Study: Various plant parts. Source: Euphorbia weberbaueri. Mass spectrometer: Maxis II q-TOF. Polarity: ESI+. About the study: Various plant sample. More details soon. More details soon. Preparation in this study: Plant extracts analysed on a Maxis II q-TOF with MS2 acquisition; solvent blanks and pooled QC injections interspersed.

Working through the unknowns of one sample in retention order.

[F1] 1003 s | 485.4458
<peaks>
<ion mz="149.133" height="15" ion="C11H17+"/>
<ion mz="163.146" height="14" ion="C12H19+"/>
<ion mz="191.180" height="29" ion="C14H23+"/>
<ion mz="203.179" height="17" ion="C15H23+"/>
<ion mz="205.193" height="18" ion="C15H25+"/>
<ion mz="217.193" height="10" ion="C16H25+"/>
<ion mz="219.213" height="14" ion="C16H27+"/>
<ion mz="409.381" height="100" ion="C30H49+ (loss of C2H8N2O)"/>
<ion mz="410.383" height="24"/>
<ion mz="427.395" height="9" ion="C30H51O+ (loss of C2H6N2)"/>
</peaks>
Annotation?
Ion formula probably C32H57N2O+. Another ion of the same compound would help confirm this.

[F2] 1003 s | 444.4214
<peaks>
<ion mz="149.133" height="26" ion="C11H17+"/>
<ion mz="163.148" height="31" ion="C12H19+"/>
<ion mz="191.180" height="60" ion="C14H23+"/>
<ion mz="203.179" height="33" ion="C15H23+"/>
<ion mz="217.195" height="20" ion="C16H25+"/>
<ion mz="219.211" height="41" ion="C16H27+"/>
<ion mz="409.382" height="100" ion="C30H49+ (loss of H2O + NH3)"/>
<ion mz="410.385" height="36"/>
<ion mz="427.393" height="80" ion="C30H51O+ (loss of NH3)"/>
<ion mz="428.395" height="28"/>
</peaks>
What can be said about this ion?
Composition C30H54NO+; not identified further. A better scan would help confirm this.

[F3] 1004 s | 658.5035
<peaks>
<ion mz="207.117" height="2"/>
<ion mz="225.125" height="2"/>
<ion mz="267.175" height="4"/>
<ion mz="277.155" height="2"/>
<ion mz="285.184" height="4"/>
<ion mz="295.167" height="12" ion="C20H23O2+"/>
<ion mz="296.173" height="3"/>
<ion mz="313.179" height="100" ion="C20H25O3+"/>
<ion mz="314.182" height="22"/>
<ion mz="643.584" height="3"/>
</peaks>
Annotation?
Ion formula probably C40H68NO6+.

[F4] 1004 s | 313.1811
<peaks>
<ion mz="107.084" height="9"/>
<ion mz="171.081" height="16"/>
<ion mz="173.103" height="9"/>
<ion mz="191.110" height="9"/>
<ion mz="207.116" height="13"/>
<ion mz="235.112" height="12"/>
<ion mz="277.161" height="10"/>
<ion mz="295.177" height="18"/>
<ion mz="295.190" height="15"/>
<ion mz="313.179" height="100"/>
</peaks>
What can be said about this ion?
Ion formula probably C20H25O3+. A better scan would help confirm this.

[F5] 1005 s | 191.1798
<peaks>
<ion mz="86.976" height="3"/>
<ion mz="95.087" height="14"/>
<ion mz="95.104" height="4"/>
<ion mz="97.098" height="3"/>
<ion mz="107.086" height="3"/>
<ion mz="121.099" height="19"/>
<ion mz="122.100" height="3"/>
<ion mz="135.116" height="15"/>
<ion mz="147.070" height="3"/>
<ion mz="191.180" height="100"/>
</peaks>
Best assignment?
Composition C14H23+; not identified further. A better scan would help confirm this.

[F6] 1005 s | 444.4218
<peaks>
<ion mz="149.133" height="28" ion="C11H17+"/>
<ion mz="163.148" height="35" ion="C12H19+"/>
<ion mz="191.180" height="64" ion="C14H23+"/>
<ion mz="203.180" height="37" ion="C15H23+"/>
<ion mz="217.195" height="22" ion="C16H25+"/>
<ion mz="219.211" height="44" ion="C16H27+"/>
<ion mz="409.382" height="100" ion="C30H49+ (loss of H2O + NH3)"/>
<ion mz="410.385" height="36"/>
<ion mz="427.393" height="80" ion="C30H51O+ (loss of NH3)"/>
<ion mz="428.395" height="30"/>
</peaks>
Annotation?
Composition C30H54NO+; not identified further. A better scan would help confirm this.

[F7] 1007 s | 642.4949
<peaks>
<ion mz="181.050" height="22" ion="C9H9O4+"/>
<ion mz="211.060" height="24" ion="C10H11O5+"/>
<ion mz="213.075" height="22" ion="C10H13O5+"/>
<ion mz="229.071" height="68" ion="C10H13O6+"/>
<ion mz="253.071" height="100" ion="C12H13O6+"/>
<ion mz="254.073" height="14"/>
<ion mz="309.133" height="63" ion="C16H21O6+"/>
<ion mz="327.143" height="16" ion="C16H23O7+"/>
<ion mz="341.194" height="23" ion="C18H29O6+"/>
<ion mz="383.205" height="38"/>
</peaks>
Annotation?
Ion C36H68NO8+, likely [M+NH4]+ of C36H64O8; structure open.

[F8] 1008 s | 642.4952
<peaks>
<ion mz="181.050" height="24" ion="C9H9O4+"/>
<ion mz="209.081" height="14" ion="C11H13O4+"/>
<ion mz="211.060" height="28" ion="C10H11O5+"/>
<ion mz="213.076" height="44" ion="C10H13O5+"/>
<ion mz="229.071" height="76" ion="C10H13O6+"/>
<ion mz="253.071" height="100" ion="C12H13O6+"/>
<ion mz="309.133" height="67" ion="C16H21O6+"/>
<ion mz="327.143" height="17" ion="C16H23O7+"/>
<ion mz="341.195" height="25" ion="C18H29O6+"/>
<ion mz="383.206" height="37"/>
</peaks>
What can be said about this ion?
Ion C36H68NO8+, likely [M+NH4]+ of C36H64O8; structure open.
